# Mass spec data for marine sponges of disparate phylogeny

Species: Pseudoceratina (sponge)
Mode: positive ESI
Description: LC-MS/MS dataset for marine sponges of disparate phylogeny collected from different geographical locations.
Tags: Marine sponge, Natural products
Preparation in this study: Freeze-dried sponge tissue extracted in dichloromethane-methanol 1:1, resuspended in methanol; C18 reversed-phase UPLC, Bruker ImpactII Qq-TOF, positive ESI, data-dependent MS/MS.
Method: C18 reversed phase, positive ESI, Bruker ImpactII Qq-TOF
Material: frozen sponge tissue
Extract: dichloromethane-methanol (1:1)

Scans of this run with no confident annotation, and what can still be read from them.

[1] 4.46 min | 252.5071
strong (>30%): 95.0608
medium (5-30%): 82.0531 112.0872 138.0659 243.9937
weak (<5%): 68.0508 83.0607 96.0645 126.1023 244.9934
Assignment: No annotation.

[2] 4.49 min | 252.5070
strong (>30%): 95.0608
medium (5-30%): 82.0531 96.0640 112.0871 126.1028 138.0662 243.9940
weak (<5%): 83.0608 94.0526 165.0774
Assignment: No confident match or formula.

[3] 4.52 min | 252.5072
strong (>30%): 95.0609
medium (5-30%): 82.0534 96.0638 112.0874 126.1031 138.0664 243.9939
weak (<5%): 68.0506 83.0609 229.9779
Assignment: Unknown.

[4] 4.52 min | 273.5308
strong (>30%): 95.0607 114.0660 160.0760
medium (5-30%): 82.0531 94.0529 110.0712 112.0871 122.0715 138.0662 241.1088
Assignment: No confident match or formula.

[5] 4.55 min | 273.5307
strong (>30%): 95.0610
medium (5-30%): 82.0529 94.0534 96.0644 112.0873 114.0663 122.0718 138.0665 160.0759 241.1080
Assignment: No annotation.

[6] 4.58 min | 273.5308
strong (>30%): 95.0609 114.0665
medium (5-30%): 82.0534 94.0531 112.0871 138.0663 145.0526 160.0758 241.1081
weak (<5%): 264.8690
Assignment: Unassigned.

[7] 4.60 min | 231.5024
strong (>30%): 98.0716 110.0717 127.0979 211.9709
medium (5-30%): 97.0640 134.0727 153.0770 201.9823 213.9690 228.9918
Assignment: Unknown.

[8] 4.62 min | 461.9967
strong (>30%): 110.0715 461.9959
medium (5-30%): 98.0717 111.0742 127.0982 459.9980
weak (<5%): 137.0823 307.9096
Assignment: Small ions: 127.0982 C5H11N4+, 110.0715 C5H8N3+, 98.0717 C4H8N3+.

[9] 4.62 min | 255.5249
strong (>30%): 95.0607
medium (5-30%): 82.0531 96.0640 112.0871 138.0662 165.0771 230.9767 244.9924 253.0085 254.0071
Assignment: Unknown.

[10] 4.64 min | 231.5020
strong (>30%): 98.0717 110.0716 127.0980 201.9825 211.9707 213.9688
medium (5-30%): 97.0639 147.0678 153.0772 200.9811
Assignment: Unassigned.

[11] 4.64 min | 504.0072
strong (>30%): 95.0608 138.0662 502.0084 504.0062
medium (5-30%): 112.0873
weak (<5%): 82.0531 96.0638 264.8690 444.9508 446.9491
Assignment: Small ions: 138.0662 C6H8N3O+, 112.0873 C5H10N3+, 95.0608 C5H7N2+.

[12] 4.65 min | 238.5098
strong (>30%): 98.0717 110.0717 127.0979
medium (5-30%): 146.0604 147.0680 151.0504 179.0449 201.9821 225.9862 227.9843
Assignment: No confident match or formula.

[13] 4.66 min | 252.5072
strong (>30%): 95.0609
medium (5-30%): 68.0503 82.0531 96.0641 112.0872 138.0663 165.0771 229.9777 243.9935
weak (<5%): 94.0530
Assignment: Unassigned.

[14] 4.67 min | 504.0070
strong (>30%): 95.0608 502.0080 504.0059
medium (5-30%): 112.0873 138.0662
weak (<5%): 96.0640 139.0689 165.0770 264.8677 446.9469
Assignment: Small ions: 138.0662 C6H8N3O+, 112.0873 C5H10N3+, 95.0608 C5H7N2+.

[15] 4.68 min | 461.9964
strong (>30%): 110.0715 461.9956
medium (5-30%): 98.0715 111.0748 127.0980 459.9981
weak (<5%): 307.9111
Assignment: Small ions: 127.0980 C5H11N4+, 110.0715 C5H8N3+, 98.0715 C4H8N3+.
